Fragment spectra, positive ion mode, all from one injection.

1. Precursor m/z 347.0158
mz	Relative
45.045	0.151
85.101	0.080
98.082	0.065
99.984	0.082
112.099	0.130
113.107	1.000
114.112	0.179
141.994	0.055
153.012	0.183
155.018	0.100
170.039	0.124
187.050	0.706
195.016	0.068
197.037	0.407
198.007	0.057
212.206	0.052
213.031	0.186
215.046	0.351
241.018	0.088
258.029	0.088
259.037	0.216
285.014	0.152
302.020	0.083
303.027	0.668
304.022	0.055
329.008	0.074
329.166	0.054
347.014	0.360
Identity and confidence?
Mass differences fit CO2 to 303.027. Low-mass fragments fit 113.107 C6H13N2+, 85.101 C6H13+. Formula: undetermined. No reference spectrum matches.

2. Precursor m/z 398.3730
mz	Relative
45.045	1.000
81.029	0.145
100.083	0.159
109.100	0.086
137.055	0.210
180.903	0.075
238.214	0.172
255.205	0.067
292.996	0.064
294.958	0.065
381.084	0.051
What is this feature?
Low-mass fragments fit 109.100 C8H13+. Candidate ion formulas, none certain: C23H48N3O2+ 0.11. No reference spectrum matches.

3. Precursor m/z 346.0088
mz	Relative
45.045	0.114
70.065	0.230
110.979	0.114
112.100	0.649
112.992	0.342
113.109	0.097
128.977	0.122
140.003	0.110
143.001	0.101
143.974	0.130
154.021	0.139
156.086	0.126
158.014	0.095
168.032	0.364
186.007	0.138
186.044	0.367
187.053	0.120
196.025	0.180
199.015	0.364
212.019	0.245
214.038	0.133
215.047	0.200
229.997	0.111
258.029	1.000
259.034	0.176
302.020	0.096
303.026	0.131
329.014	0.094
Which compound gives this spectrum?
Low-mass fragments fit 70.065 C4H8N+. Possible markers: 70.065 (proline immonium). Formula: undetermined. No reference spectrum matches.

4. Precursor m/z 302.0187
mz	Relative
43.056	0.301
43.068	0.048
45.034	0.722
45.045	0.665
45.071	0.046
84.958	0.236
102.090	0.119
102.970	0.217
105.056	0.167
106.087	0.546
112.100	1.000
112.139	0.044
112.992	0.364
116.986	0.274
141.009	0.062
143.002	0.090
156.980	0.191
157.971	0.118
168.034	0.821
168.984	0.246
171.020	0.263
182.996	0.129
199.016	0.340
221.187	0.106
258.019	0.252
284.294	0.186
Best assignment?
Low-mass fragments fit 45.034 C2H5O+. Formula: undetermined. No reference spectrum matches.

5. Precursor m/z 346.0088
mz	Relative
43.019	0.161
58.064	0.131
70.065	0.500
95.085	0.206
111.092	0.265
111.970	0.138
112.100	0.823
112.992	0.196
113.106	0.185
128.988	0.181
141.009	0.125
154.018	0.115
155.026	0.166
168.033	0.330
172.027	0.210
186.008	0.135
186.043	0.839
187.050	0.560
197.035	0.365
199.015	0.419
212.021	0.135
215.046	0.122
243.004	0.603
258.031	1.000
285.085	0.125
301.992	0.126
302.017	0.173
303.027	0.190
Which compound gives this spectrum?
Low-mass fragments fit 113.106 C6H13N2+, 111.092 C6H11N2+, 95.085 C7H11+, 70.065 C4H8N+, 58.064 C3H8N+. Possible markers: 70.065 (proline immonium). Formula: undetermined. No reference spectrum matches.

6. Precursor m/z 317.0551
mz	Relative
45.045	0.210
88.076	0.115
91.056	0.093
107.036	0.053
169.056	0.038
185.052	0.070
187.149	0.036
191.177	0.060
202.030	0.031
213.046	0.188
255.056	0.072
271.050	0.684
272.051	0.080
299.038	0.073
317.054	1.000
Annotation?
Mass differences fit CH2O2 to 271.050. Low-mass fragments fit 88.076 C4H10NO+. Formula: undetermined. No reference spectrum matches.

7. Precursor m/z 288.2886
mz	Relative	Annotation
43.054	0.080	C3H7+
71.084	0.209	C5H11+
72.044	0.210	C3H6NO+
72.077	0.010
74.060	0.149	C3H8NO+
88.076	0.186	C4H10NO+
99.118	0.107
101.056	0.042
104.072	0.125	C4H10NO2+
106.088	0.102
108.051	0.048
116.069	0.038
165.865	0.191
165.912	0.010
174.126	0.170
189.095	0.030
227.181	0.039
267.242	0.110
288.288	1.000	C17H38NO2+ precursor
Best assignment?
The ion is C17H38NO2+.
Structure candidates for C17H34O2 [M+NH4]+, most likely first: FA 17:0, CCCCCCCCCCCCCCCCC(=O)O: 0.30; Methyl hexadecanoate, CCCCCCCCCCCCCCCC(=O)OC: 0.19; other: 0.51

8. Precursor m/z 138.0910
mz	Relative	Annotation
43.017	0.074	C2H3O+ (loss of C6H9N)
57.035	0.107
77.038	0.093	C6H5+ (loss of C2H7NO)
93.068	0.096
93.980	0.044
94.063	0.177
95.073	0.133
96.082	0.138
97.059	0.066
105.060	0.075
108.082	0.106
109.088	0.038
120.080	0.131	C8H10N+ (loss of H2O)
121.088	0.885	C8H11N+•
138.092	1.000	C8H12NO+ precursor
Best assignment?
The ion is C8H12NO+. A better scan would help confirm this.
Structure candidates, most likely first: 2,4,6-Trimethylpyridine 1-oxide, Cc1cc(C)[n+]([O-])c(C)c1 as [M+H]+: 0.23; 1-hydroxy-2,4,5-trimethylpyridin-1-ium, Cc1cc(C)[n+](O)cc1C as [M]+: 0.12; 1-hydroxy-2,3,6-trimethylpyridin-1-ium, Cc1ccc(C)[n+](O)c1C as [M]+: 0.09; 1-hydroxy-2,3,4-trimethylpyridin-1-ium, Cc1cc[n+](O)c(C)c1C as [M]+: 0.06; 2,3,5-trimethyl-1-oxidopyridin-1-ium, Cc1cc(C)c(C)[n+]([O-])c1 as [M+H]+: 0.04; other: 0.46

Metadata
Sample origin: Homo sapiens
MS platform: 6545 Q-TOF LC/MS
Dataset: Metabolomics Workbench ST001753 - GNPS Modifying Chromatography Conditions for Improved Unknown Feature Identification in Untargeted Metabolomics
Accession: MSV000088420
